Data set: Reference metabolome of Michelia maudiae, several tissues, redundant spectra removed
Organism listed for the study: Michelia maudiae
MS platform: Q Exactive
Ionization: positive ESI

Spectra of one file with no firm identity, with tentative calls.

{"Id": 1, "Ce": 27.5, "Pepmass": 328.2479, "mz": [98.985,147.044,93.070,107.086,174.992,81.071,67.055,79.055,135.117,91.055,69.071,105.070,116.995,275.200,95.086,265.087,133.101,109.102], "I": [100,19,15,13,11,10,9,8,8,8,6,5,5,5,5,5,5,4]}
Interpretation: Ion C18H34NO4+, likely [M+NH4]+ of C18H30O4; structure open. Much of the strong signal is not assigned to this ion.

{"Id": 2, "Ce": 27.5, "Pepmass": 326.2325, "mz": [238.144,98.985,55.055,83.086,211.133,193.122,81.034,97.102,81.071,67.055,91.055,107.086,174.128,79.055,154.123,93.071,95.050,105.070], "I": [100,75,57,39,37,35,33,30,28,26,24,24,23,23,23,19,19,19], "annotation": ["C13H20NO3+ loss of C5H12O","","C4H7+","C6H11+","C12H19O3+","C12H17O2+","C5H5O+","C7H13+","C6H9+","C5H7+","C7H7+","C8H11+","C12H16N+","C6H7+","C9H16NO+","C7H9+","C6H7O+","C8H9+"]}
Interpretation: Ion C18H32NO4+, likely [M+H]+ of C18H31NO4; structure open. Estimated probability 0.82.

{"Id": 3, "Ce": 27.5, "Pepmass": 317.1745, "mz": [147.044,119.049,93.070,91.055,107.086,69.071,135.117,165.055,95.086,148.048,109.101,317.175,81.071,107.050,153.127,67.055,79.055,85.065], "I": [100,23,12,11,11,10,9,9,6,5,5,5,5,4,4,3,3,3], "annotation": ["C9H7O2+","C8H7O+","C7H9+","C7H7+","C8H11+","C5H9+","C10H15+","C9H9O3+","C7H11+","","C8H13+","C19H25O4+ precursor","C6H9+","","","","",""]}
Interpretation: Ion C19H25O4+, likely [M+H]+ of C19H24O4; structure open. Estimated probability 0.73.

{"Id": 4, "Ce": 27.5, "Pepmass": 315.1801, "mz": [145.101,297.076,93.070,105.070,269.081,107.086,85.029,147.117,159.117,135.117,121.065,107.049,119.086,121.101,81.071,147.044,91.055,95.050], "I": [100,81,71,60,57,53,53,49,48,47,45,45,43,43,39,38,33,29], "annotation": ["C11H13+","","C7H9+","C8H9+","","C8H11+","C4H5O2+","C11H15+","C12H15+","C10H15+","C8H9O+","C7H7O+","C9H11+","C9H13+","C6H9+","C9H7O2+","C7H7+","C6H7O+"]}
Interpretation: Best ion formula, uncertain: C16H27O6+. Estimated probability 0.70.

{"Id": 5, "Ce": 27.5, "Pepmass": 315.1801, "mz": [93.070,81.071,85.029,95.086,135.117,239.128,91.055,105.070,107.086,143.086,221.117,131.086,119.086,127.039,147.065,69.034,269.080,251.070], "I": [100,29,20,16,12,11,10,10,9,9,8,8,7,6,6,6,6,5], "annotation": ["C7H9+","C6H9+","C4H5O2+","C7H11+","C10H15+","C13H19O4+ loss of C3H8O2","C7H7+","C8H9+","C8H11+","C11H11+","C13H17O3+ loss of C3H10O3","C10H11+","C9H11+","C6H7O3+","C6H11O4+","C4H5O+","",""]}
Interpretation: Best ion formula, uncertain: C16H27O6+. Estimated probability 0.54.
Possible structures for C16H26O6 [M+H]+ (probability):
23% Perilloside A, C=C(C)C1CC=C(COC2OC(CO)C(O)C(O)C2O)CC1
8% Carveol glucoside, C=C(C)C1CC=C(C)C(OC2OC(CO)C(O)C(O)C2O)C1
4% CC1(C)C2CC=C(COC3OC(CO)C(O)C(O)C3O)C1C2
65% not listed

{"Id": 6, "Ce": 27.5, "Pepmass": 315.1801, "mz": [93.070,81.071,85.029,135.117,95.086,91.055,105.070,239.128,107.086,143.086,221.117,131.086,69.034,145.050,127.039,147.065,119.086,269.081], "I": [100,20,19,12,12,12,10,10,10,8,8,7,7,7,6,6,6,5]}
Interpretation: Neutral losses: C6H12O6 to 135.117. Formula candidates: C16H27O6+ (score 0.84, explains 89%). The first would be C16H26O6 as [M+H]+. If C16H27O6+: fragments: 239.128 C13H19O4+, 221.117 C13H17O3+, 147.065 C6H11O4+, 145.050 C6H9O4+, 143.086 C11H11+, 135.117 C10H15+, 131.086 C10H11+, 127.039 C6H7O3+, 119.086 C9H11+, 107.086 C8H11+, 105.070 C8H9+, 95.086 C7H11+, 93.070 C7H9+, 91.055 C7H7+, 85.029 C4H5O2+, 81.071 C6H9+, 69.034 C4H5O+.

{"Id": 7, "Ce": 27.5, "Pepmass": 315.1802, "mz": [145.101,297.076,93.070,269.081,85.029,159.117,105.070,147.117,119.086,107.049,121.065,107.086,81.071,121.102,147.044,95.050,91.055,135.117], "I": [100,77,77,74,52,51,50,48,44,40,40,37,37,35,34,33,31,31], "annotation": ["C11H13+","","C7H9+","","C4H5O2+","C12H15+","C8H9+","C11H15+","C9H11+","C7H7O+","C8H9O+","C8H11+","C6H9+","C9H13+","C9H7O2+","C6H7O+","C7H7+","C10H15+"]}
Interpretation: Best ion formula, uncertain: C16H27O6+. Estimated probability 0.70.

{"Id": 8, "Ce": 27.5, "Pepmass": 313.2735, "mz": [313.274,57.071,71.086,57.034,85.102,95.086,81.071,83.086,67.055,69.071,109.102,97.102,55.055,257.248,239.237,123.117,89.060,103.076], "I": [100,44,30,17,16,14,11,8,8,7,7,5,5,5,4,3,2,2], "annotation": ["C19H37O3+ precursor","C4H9+","C5H11+","C3H5O+","C6H13+","C7H11+","C6H9+","C6H11+","C5H7+","C5H9+","C8H13+","C7H13+","C4H7+","C16H33O2+ loss of C3H4O","C16H31O+ loss of C3H6O2","C9H15+","","C5H11O2+"]}
Interpretation: Probably MG 16:0, C19H38O4, as [M+H-H2O]+. Estimated probability 0.84.

{"Id": 9, "Ce": 27.5, "Pepmass": 309.2059, "mz": [111.044,291.195,83.050,147.044,153.091,67.055,163.039,55.019,99.044,309.206,81.071,97.065,93.070,273.185,95.086,79.055,95.050,91.055], "I": [100,27,27,26,22,19,19,19,19,18,17,16,12,11,11,10,10,10], "annotation": ["C6H7O2+","C18H27O3+ loss of H2O","C5H7O+","C9H7O2+","C9H13O2+","C5H7+","C9H7O3+","C3H3O+","C5H7O2+","C18H29O4+ precursor","C6H9+","C6H9O+","C7H9+","C18H25O2+ loss of 2 H2O","C7H11+","C6H7+","C6H7O+","C7H7+"]}
Interpretation: A weak lead: FA 18:4;O2, C18H28O4, [M+H]+. Estimated probability 0.55.

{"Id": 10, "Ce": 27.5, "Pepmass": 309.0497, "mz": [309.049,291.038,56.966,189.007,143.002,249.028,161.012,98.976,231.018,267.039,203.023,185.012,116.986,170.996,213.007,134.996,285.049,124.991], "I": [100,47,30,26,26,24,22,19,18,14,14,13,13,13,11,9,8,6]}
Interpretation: Probably not a sample metabolite as such: calcium adduct ion, CaC9H17O9+. Estimated probability 0.89.

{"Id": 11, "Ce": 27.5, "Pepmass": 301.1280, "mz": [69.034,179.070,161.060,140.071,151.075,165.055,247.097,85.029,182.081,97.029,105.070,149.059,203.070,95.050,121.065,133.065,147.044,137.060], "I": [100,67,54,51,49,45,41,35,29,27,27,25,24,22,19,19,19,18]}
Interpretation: Neutral losses: 3 H2O to 247.097, C6H12O6 to 121.065. Fragments with one fitting formula: 140.071 C7H10NO2+, 121.065 C8H9O+, 105.070 C8H9+, 97.029 C5H5O2+, 95.050 C6H7O+, 85.029 C4H5O2+.

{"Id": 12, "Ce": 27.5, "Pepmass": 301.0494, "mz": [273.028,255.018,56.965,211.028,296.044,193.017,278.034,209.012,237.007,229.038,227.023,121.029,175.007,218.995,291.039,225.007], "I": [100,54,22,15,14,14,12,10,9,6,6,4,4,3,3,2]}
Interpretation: Likely metal adduct ion. Estimated probability 0.51.

{"Id": 13, "Ce": 27.5, "Pepmass": 295.2266, "mz": [179.143,93.070,277.216,67.055,81.071,79.055,135.117,71.086,107.086,95.086,109.102,121.101,99.081,55.055,91.055,69.071,83.086,105.070], "I": [100,74,74,73,71,52,42,42,41,41,38,36,35,32,27,25,20,18], "annotation": ["C12H19O+","C7H9+","C18H29O2+ loss of H2O","C5H7+","C6H9+","C6H7+","C10H15+","C5H11+","C8H11+","C7H11+","C8H13+","C9H13+","C6H11O+","C4H7+","C7H7+","C5H9+","C6H11+","C8H9+"]}
Interpretation: A weak lead: FA 18:3;O, C18H30O3, [M+H]+. Estimated probability 0.54.

{"Id": 14, "Ce": 27.5, "Pepmass": 293.2476, "mz": [81.071,95.086,67.055,293.247,109.102,93.070,107.086,123.117,137.133,69.071,79.055,151.149,261.221,121.102,135.117,83.086,131.085,243.211], "I": [100,83,67,50,28,17,14,14,11,11,10,10,9,9,9,9,8,8], "annotation": ["C6H9+","C7H11+","C5H7+","C19H33O2+ precursor","C8H13+","C7H9+","C8H11+","C9H15+","C10H17+","C5H9+","C6H7+","C11H19+","C18H29O+ loss of CH4O","C9H13+","C10H15+","C6H11+","C10H11+","C18H27+ loss of CH6O2"]}
Interpretation: A weak lead: FA 18:3 methyl ester, C19H32O2, [M+H]+. Estimated probability 0.59.

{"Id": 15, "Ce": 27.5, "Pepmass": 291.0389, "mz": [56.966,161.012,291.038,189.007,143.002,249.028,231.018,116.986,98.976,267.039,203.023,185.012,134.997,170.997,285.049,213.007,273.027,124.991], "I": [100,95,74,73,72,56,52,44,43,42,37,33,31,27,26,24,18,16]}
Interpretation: Probably not a sample metabolite as such: calcium adduct ion, CaC9H15O8+. Estimated probability 0.93.

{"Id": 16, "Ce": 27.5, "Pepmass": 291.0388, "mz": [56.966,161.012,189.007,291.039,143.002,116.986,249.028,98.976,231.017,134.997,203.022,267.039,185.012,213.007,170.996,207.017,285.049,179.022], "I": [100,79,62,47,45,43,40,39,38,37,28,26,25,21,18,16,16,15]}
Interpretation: Probably not a sample metabolite as such: calcium adduct ion, CaC9H15O8+. Estimated probability 0.93.

{"Id": 17, "Ce": 27.5, "Pepmass": 285.1696, "mz": [285.170,193.122,85.029,211.133,81.034,57.034,81.071,91.055,95.050,83.086,105.070,67.055,79.055,119.086,175.112,147.117,95.086,55.055], "I": [100,92,79,77,75,45,45,42,35,34,31,30,28,27,26,25,23,22], "annotation": ["C15H25O5+ precursor","C12H17O2+ loss of C3H8O3","C4H5O2+","C12H19O3+ loss of C3H6O2","C5H5O+","C3H5O+","C6H9+","C7H7+","C6H7O+","C6H11+","C8H9+","C5H7+","C6H7+","C9H11+","C12H15O+","C11H15+","C7H11+","C4H7+"]}
Interpretation: Ion C15H25O5+, likely [M+H]+ of C15H24O5; structure open. Estimated probability 0.73.
Possible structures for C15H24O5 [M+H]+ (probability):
11% O=C(CCCCCCCc1ccco1)OCC(O)CO (in silico)
10% CCC=CCC1C(=O)CCC1CC(=O)OCC(O)CO
79% not listed

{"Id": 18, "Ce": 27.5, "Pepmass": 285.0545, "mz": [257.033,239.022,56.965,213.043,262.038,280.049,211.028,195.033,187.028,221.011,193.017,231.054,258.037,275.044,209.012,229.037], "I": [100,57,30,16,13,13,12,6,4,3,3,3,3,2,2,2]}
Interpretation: Probably not a sample metabolite as such: calcium adduct ion, CaC13H13N2O3+. Estimated probability 0.82.

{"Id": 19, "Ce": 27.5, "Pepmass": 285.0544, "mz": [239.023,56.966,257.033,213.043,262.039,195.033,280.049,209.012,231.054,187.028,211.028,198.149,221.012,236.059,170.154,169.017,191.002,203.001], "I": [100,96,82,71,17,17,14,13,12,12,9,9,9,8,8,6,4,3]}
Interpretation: Probably not a sample metabolite as such: calcium adduct ion, CaC13H13N2O3+. Estimated probability 0.82.

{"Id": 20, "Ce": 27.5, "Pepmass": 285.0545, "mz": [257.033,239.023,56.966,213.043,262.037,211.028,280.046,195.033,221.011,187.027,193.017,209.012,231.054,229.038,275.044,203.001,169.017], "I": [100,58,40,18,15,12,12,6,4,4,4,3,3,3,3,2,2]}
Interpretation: Probably not a sample metabolite as such: calcium adduct ion, CaC13H13N2O3+. Estimated probability 0.82.

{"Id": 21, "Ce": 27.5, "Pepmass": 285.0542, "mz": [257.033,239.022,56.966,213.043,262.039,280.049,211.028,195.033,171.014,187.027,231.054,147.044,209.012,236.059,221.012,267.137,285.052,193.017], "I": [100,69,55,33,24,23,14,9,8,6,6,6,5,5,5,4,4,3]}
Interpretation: Probably not a sample metabolite as such: calcium adduct ion, CaC13H13N2O3+. Estimated probability 0.82.

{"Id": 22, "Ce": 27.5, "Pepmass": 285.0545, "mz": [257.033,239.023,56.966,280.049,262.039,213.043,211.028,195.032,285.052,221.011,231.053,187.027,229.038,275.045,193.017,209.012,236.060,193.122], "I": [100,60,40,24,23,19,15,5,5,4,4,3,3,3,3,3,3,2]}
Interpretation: Probably not a sample metabolite as such: calcium adduct ion, CaC13H13N2O3+. Estimated probability 0.82.

{"Id": 23, "Ce": 27.5, "Pepmass": 283.1540, "mz": [227.128,163.112,135.117,93.070,283.153,95.086,107.086,145.101,79.055,81.071,107.050,67.055,121.101,181.122,57.034,117.070,119.086,91.055], "I": [100,52,39,34,31,31,26,24,21,18,15,13,12,12,10,10,9,8], "annotation": ["C12H19O4+ loss of C3H4O","C11H15O+","C10H15+","C7H9+","C15H23O5+ precursor","C7H11+","C8H11+","C11H13+","C6H7+","C6H9+","C7H7O+","C5H7+","C9H13+","C11H17O2+","C3H5O+","C9H9+","C9H11+","C7H7+"]}
Interpretation: Ion C15H23O5+, likely [M+H]+ of C15H22O5; structure open. Estimated probability 0.81.

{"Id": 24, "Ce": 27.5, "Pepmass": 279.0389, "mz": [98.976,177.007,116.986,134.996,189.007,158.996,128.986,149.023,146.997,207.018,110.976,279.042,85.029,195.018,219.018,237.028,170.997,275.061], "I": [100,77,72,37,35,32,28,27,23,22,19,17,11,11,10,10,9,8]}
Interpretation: Probably not a sample metabolite as such: calcium adduct ion, CaC8H15O8+. Estimated probability 0.93.

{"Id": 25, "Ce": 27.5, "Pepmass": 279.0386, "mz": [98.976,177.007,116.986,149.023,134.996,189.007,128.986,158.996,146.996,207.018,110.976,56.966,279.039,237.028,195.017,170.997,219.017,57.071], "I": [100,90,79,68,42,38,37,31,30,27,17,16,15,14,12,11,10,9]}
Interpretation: Probably not a sample metabolite as such: calcium adduct ion, CaC8H15O8+. Estimated probability 0.93.
